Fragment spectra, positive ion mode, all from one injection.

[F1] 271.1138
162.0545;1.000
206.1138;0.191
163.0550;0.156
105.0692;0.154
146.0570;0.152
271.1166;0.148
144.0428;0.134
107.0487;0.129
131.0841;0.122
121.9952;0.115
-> Small ions: 107.0487 C7H7O+, 105.0692 C8H9+. Eluted at 200 s.

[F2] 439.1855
147.0438;1.000 [C9H7O2+]
204.1009;0.662 [C12H14NO2+]
323.0888;0.546
292.2007;0.541
201.0538;0.530 [C12H9O3+]
256.0584;0.376 [C14H10NO4+]
205.1036;0.229
275.1746;0.204 [C16H23N2O2+]
439.1855;0.194 [precursor]
293.2022;0.172
-> Likely formula C24H26N2O6 ([M+H]+, ion C24H27N2O6+). A better scan would help confirm this. (p = 0.70). Eluted at 199 s.

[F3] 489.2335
489.2323;1.000 [precursor]
297.1120;0.409 [C18H17O4+]
471.2203;0.329 [C24H31N4O6+ (loss of H2O)]
255.1011;0.317 [C16H15O3+]
113.0705;0.157 [C5H9N2O+]
472.2178;0.153
366.1664;0.152
120.0807;0.131 [C8H10N+]
205.1182;0.124 [C8H17N2O4+]
171.0859;0.124
-> Best ion formula, uncertain: C24H33N4O7+. (p = 0.52). Eluted at 188 s.

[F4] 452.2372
146.0806;1.000 [C6H12NO3+]
100.0757;0.375 [C5H10NO+]
259.1608;0.151
241.1528;0.134 [C12H21N2O3+]
120.0792;0.123
213.1593;0.089 [C11H21N2O2+]
156.0652;0.088 [C7H10NO3+]
260.1611;0.070
215.1373;0.060
130.0631;0.054
-> Likely formula C22H33N3O7 ([M+H]+, ion C22H34N3O7+). Likely class: Carboxylic acids and derivatives. A better scan would help confirm this. (p = 0.84). Eluted at 201 s.

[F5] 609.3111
263.1391;1.000 [C14H19N2O3+]
265.1529;0.694 [C14H21N2O3+]
319.1853;0.666 [C14H27N2O6+]
206.1029;0.557
283.1645;0.508 [C14H23N2O4+]
116.0706;0.374 [C5H10NO2+]
120.0797;0.366 [C8H10N+]
301.1736;0.363 [C14H25N2O5+]
311.1582;0.340 [C15H23N2O5+]
249.1237;0.298 [C13H17N2O3+]
-> Likely formula C29H44N4O10 ([M+H]+, ion C29H45N4O10+). (p = 0.88). Eluted at 205 s.

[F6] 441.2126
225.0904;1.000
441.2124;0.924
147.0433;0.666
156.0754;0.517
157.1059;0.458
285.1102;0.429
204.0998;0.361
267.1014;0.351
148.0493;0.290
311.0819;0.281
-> Unassigned. Eluted at 203 s.

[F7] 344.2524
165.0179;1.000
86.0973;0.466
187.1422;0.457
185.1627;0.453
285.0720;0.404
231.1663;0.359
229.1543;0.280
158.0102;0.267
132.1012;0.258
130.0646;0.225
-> The ion is C17H34N3O4+. A better scan would help confirm this. Eluted at 190 s.

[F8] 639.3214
263.1383;1.000 [C14H19N2O3+]
295.1635;0.877 [C15H23N2O4+]
116.0703;0.682 [C5H10NO2+]
323.1571;0.678
265.1555;0.502 [C17H19N3+•]
313.1762;0.498 [C15H25N2O5+]
331.1842;0.450 [C15H27N2O6+]
293.1489;0.440 [C15H21N2O4+]
440.2148;0.421 [C21H32N2O8+•]
250.1304;0.406 [C13H18N2O3+•]
-> Best ion formula, uncertain: C30H47N4O11+. (p = 0.71). Eluted at 194 s.
Ranked candidates for C30H46N4O11 [M+H]+: CC(C)CC(NC(=O)C(NCC(=O)C(O)C(O)C(O)CO)C(C)O)C(=O)NC(Cc1ccccc1)C(=O)N1CCCC1C(=O)O (in silico) 11%; CCC(C)C(NC(=O)C(NCC(=O)C(O)C(O)C(O)CO)C(C)O)C(=O)NC(Cc1ccccc1)C(=O)N1CCCC1C(=O)O (in silico) 6%; other 83%

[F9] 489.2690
199.1434;1.000 [C10H19N2O2+]
120.0798;0.412 [C8H10N+]
116.0704;0.316 [C5H10NO2+]
263.1375;0.314 [C14H19N2O3+]
98.0958;0.296 [C6H12N+]
171.1484;0.260 [C9H19N2O+]
227.1380;0.255 [C11H19N2O3+]
86.0973;0.236
200.1461;0.151
88.0754;0.130 [C4H10NO+]
-> Best ion formula, uncertain: C25H37N4O6+. (p = 0.64). Eluted at 202 s.

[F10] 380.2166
187.1431;1.000 [C9H19N2O2+]
142.1225;0.216 [C8H16NO+]
86.0965;0.164 [C5H12N+]
101.0706;0.110 [C4H9N2O+]
188.1462;0.098
120.0802;0.090 [C8H10N+]
120.0447;0.087 [C7H6NO+]
143.1194;0.064
169.1308;0.051
215.1403;0.041
-> Tentatively Thr-Ile-Phe, CCC(C)C(NC(=O)C(N)C(C)O)C(=O)NC(Cc1ccccc1)C(=O)O or a related isomer (C19H29N3O5, [M+H]+). Likely class: Polypeptides. (p = 0.52). Eluted at 190 s.
Ranked candidates for C19H29N3O5 [M+H]+: Thr-Ile-Phe, CCC(C)C(NC(=O)C(N)C(C)O)C(=O)NC(Cc1ccccc1)C(=O)O 44%; Thr-Leu-Phe, CC(C)CC(NC(=O)C(N)C(C)O)C(=O)NC(Cc1ccccc1)C(=O)O 7%; other 49%

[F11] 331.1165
149.0584;1.000 [C9H9O2+]
123.0438;0.402 [C7H7O2+]
161.0593;0.380 [C10H9O2+]
152.0708;0.155
121.0632;0.127
150.0638;0.120
295.0943;0.109 [C18H15O4+ (loss of 2 H2O)]
170.0796;0.091
313.1116;0.091
277.0803;0.090
-> Likely formula C18H18O6 ([M+H]+, ion C18H19O6+). A better scan would help confirm this. (p = 0.70). Eluted at 195 s.

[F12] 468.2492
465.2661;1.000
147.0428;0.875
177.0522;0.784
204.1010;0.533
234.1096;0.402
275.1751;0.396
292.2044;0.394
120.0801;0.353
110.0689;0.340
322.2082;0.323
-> The ion is C26H34N3O5+. A better scan would help confirm this. Eluted at 206 s.

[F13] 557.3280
200.1383;1.000 [C9H18N3O2+]
217.1170;0.773 [C9H17N2O4+]
228.1327;0.458 [C10H18N3O3+]
86.0960;0.225 [C5H12N+]
183.1118;0.197 [C9H15N2O2+]
120.0791;0.177
141.1055;0.170
155.1167;0.138 [C8H15N2O+]
143.1201;0.130
218.1168;0.108 [C13H16NO2+]
-> Best ion formula, uncertain: C25H45N6O8+. (p = 0.52). Eluted at 189 s.
Ranked candidates for C25H44N6O8 [M+H]+: CCC(C)C(N)C(=O)NC(CC(N)=O)C(=O)NC(CC(C)C)C(=O)N1CCCC1C(=O)NC(C(=O)O)C(C)O (in silico) 10%; CCC(C)C(NC(=O)C(NC(=O)CNC(=O)C(N)CC(C)C)C(C)O)C(=O)N1CCCC1C(=O)NCC(=O)O 4%; other 86%

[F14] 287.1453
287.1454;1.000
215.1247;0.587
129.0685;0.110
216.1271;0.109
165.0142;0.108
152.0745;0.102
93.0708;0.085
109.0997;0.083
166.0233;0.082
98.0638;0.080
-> The ion is C12H24NaO6+. A better scan would help confirm this. Eluted at 198 s.

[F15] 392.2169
199.1435;1.000 [C10H19N2O2+]
98.0970;0.840 [C6H12N+]
171.1485;0.401 [C9H19N2O+]
120.0805;0.316 [C8H10N+]
86.0971;0.193
200.1450;0.191
181.1319;0.177
155.1183;0.171 [C8H15N2O+]
227.1373;0.150 [C11H19N2O3+]
142.1236;0.149
-> Best ion formula, uncertain: C20H30N3O5+. A better scan would help confirm this. (p = 0.78). Eluted at 189 s.

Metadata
Organism: Mus musculus
Mass spectrometer: maXis
Treatment: 3SL in drinking water
Treatment stage: Post-treatment
Time: day after treatment: d13
Material: feces
Method: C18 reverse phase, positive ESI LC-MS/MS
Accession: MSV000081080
